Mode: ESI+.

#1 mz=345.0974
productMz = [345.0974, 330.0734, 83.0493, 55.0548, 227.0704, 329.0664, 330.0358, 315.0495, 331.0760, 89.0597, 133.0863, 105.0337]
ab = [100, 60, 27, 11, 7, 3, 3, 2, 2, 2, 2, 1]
ann = ["C18H17O7+ (precursor)", "C17H14O7+•", "C5H7O+", "C4H7+", "C14H11O3+ (loss of C4H6O4)", "C17H13O7+ (loss of CH4)", "", "", "", "", "", ""]
Call: Likely Pachypodol, COc1cc(O)c2c(=O)c(OC)c(-c3ccc(O)c(OC)c3)oc2c1 or a close isomer (C18H16O7, [M+H]+). It comes off at 9.1 min.
Candidates for C18H16O7 [M+H]+, with the chance of each: Pachypodol, COc1cc(O)c2c(=O)c(OC)c(-c3ccc(O)c(OC)c3)oc2c1, p=0.39 | Ayanin, COc1cc(O)c2c(=O)c(OC)c(-c3ccc(OC)c(O)c3)oc2c1, p=0.14 | COc1ccc(-c2oc3cc(O)c(OC)cc3c(=O)c2OC)cc1O, p=0.03 | not listed, p=0.44

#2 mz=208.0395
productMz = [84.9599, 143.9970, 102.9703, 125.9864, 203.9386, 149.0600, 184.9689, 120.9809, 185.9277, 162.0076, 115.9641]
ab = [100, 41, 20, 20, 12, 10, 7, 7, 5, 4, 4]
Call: Likely calcium adduct ion: CaC7H10N3O2+. It comes off at 9.1 min.

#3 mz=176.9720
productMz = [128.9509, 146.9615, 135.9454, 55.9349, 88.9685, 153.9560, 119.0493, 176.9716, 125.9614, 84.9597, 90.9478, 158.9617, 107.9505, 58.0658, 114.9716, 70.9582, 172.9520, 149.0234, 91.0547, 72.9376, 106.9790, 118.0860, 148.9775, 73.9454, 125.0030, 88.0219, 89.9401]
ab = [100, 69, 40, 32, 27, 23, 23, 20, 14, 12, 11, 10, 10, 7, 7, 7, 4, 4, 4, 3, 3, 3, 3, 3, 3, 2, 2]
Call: Reads as inorganic or metal-containing ion. It comes off at 9.2 min.

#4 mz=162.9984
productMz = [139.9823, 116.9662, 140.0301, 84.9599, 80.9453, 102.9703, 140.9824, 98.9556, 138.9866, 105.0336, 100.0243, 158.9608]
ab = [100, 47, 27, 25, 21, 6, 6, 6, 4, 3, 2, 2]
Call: Reads as inorganic or metal-containing ion. It comes off at 8.9 min.

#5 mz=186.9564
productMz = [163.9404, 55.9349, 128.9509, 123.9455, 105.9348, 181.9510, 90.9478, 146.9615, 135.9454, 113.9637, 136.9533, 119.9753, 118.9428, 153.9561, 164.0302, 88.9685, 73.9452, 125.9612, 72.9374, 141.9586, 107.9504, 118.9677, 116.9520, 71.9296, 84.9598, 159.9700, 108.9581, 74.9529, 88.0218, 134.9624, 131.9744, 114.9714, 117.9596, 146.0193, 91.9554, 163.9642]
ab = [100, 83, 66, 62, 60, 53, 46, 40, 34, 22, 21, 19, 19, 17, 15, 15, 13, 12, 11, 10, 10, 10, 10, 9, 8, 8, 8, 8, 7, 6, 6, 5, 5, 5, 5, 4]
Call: Reads as inorganic or metal-containing ion. It comes off at 9.2 min.

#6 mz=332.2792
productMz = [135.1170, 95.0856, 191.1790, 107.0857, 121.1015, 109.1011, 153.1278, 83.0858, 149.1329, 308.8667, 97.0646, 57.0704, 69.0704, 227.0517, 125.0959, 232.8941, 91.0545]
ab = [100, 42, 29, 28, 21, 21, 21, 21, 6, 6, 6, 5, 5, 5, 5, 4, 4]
ann = ["C10H15+ (loss of C8H23NO4)", "C7H11+", "", "C8H11+", "C9H13+", "C8H13+", "C10H17O+ (loss of C8H21NO3)", "C6H11+", "C11H17+ (loss of C7H21NO4)", "", "C6H9O+", "C4H9+", "C5H9+", "", "C8H13O+", "", ""]
Call: C18H38NO4+; most likely C18H34O4 as [M+NH4]+. No structure assigned. It comes off at 9.2 min.
Candidates for C18H34O4 [M+NH4]+, with the chance of each: CC(C)CC(C)(C#CC(C)(CC(C)C)OCCO)OCCO, p=0.29 | not listed, p=0.71

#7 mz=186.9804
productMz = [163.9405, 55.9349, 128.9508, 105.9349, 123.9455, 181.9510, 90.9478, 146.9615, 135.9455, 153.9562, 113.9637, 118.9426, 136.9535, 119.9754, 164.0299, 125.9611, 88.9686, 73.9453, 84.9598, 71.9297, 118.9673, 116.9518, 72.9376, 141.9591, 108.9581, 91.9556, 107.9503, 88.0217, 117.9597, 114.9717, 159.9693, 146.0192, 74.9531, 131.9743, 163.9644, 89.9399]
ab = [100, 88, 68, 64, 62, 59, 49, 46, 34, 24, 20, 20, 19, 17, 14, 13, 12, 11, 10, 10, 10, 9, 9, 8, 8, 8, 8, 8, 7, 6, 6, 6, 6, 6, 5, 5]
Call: Reads as inorganic or metal-containing ion. It comes off at 9.2 min.

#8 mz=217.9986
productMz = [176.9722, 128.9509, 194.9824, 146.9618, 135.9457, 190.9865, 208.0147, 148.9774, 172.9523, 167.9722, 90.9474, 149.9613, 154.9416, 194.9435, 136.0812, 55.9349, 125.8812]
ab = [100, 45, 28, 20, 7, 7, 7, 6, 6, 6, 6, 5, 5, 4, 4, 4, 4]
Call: Reads as inorganic or metal-containing ion. It comes off at 9.1 min.

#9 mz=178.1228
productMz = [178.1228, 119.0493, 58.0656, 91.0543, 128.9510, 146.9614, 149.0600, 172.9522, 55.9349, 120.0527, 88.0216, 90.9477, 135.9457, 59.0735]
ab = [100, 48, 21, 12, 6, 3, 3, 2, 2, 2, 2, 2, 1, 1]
ann = ["C11H16NO+ (precursor)", "C8H7O+ (loss of C3H9N)", "C3H8N+ dimethyliminium", "C7H7+ (loss of C4H9NO)", "", "", "", "", "", "", "", "", "", ""]
Call: Likely trimethyl(phenacyl)azanium, C[N+](C)(C)CC(=O)c1ccccc1 (C11H16NO, [M]+). A better scan would help confirm this. It comes off at 9.0 min.
Candidates for C11H16NO [M]+, with the chance of each: trimethyl(phenacyl)azanium, C[N+](C)(C)CC(=O)c1ccccc1, p=0.72 | not listed, p=0.28

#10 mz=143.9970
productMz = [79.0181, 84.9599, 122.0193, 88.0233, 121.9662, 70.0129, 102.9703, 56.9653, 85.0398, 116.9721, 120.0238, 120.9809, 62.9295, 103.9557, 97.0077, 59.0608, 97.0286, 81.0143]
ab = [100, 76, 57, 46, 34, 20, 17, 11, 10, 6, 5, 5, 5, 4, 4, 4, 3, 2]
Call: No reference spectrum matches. No formula scored well. It comes off at 9.1 min.

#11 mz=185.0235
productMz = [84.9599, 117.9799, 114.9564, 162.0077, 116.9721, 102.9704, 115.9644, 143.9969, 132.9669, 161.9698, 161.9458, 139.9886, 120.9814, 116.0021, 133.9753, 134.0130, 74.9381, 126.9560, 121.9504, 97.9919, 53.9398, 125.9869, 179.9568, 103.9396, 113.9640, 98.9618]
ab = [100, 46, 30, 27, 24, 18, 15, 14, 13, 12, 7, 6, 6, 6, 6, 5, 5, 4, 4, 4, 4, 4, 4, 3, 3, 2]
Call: Reads as inorganic or metal-containing ion. It comes off at 9.0 min.

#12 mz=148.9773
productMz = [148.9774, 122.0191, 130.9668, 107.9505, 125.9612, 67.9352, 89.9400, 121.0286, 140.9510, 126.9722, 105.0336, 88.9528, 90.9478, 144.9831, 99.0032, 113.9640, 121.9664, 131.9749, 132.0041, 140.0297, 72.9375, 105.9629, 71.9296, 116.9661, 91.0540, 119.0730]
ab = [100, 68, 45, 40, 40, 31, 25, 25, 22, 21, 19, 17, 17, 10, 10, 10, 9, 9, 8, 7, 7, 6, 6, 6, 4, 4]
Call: Reads as inorganic or metal-containing ion. It comes off at 9.1 min.

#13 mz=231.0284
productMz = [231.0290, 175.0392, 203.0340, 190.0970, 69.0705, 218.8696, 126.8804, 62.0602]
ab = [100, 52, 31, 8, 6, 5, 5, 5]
ann = ["C12H7O5+ (precursor)", "C10H7O3+ (loss of C2O2)", "C11H7O4+ (loss of CO)", "", "", "", "", ""]
Call: Tentative composition C12H7O5+. It comes off at 9.0 min.
Candidates for C12H6O5 [M+H]+, with the chance of each: 3,4-bis(furan-2-yl)furan-2,5-dione, O=C1OC(=O)C(c2ccco2)=C1c1ccco1, p=0.09 | 6,7-dihydrobenzo[f][2]benzofuran-1,3,5,8-tetrone, O=C1CCC(=O)c2cc3c(cc21)C(=O)OC3=O, p=0.04 | [1,4]dioxocino[2,3-b][1]benzofuran-2,5-dione, O=C1C=CC(=O)Oc2c(oc3ccccc23)O1, p=0.04 | not listed, p=0.83

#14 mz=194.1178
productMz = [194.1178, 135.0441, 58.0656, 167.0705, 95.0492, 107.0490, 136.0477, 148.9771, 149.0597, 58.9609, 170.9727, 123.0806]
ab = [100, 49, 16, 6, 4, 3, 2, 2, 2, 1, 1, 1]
ann = ["C11H16NO2+ (precursor)", "C8H7O2+ (loss of C3H9N)", "C3H8N+ (loss of C8H8O2)", "", "C6H7O+ (loss of C5H9NO)", "C7H7O+ (loss of C4H9NO)", "", "", "", "", "", ""]
Call: [M]+ of C11H16NO2; best candidate, uncertain: (4-carboxyphenyl)methyl-trimethylazanium, C[N+](C)(C)Cc1ccc(C(=O)O)cc1. It comes off at 9.0 min.
Candidates for C11H16NO2 [M]+, with the chance of each: (4-carboxyphenyl)methyl-trimethylazanium, C[N+](C)(C)Cc1ccc(C(=O)O)cc1, p=0.56 | (3-carboxyphenyl)methyl-trimethylazanium, C[N+](C)(C)Cc1cccc(C(=O)O)c1, p=0.06 | not listed, p=0.38

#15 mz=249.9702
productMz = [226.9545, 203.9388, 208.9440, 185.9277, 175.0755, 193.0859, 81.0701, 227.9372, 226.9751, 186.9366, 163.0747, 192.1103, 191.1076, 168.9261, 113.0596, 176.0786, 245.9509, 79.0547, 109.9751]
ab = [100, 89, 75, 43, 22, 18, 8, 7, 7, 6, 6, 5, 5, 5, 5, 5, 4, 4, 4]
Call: Reads as inorganic or metal-containing ion. It comes off at 9.0 min.

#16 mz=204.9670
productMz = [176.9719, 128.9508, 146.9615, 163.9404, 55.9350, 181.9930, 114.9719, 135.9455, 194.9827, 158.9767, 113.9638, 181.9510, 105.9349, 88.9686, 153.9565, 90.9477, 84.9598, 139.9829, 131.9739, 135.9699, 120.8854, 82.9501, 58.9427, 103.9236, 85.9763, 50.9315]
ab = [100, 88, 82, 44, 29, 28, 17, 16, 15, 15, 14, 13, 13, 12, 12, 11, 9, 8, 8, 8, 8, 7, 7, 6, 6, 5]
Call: Reads as inorganic or metal-containing ion. It comes off at 9.2 min.

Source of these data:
Acquired on: Q-Exactive plus
Preparation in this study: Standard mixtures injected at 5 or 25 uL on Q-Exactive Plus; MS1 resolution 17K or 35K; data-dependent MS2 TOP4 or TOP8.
This injection: run type: standard; method: MS1 resolution 17K, TOP4; dose: concentration level 3; material: NIH standard mixture
Data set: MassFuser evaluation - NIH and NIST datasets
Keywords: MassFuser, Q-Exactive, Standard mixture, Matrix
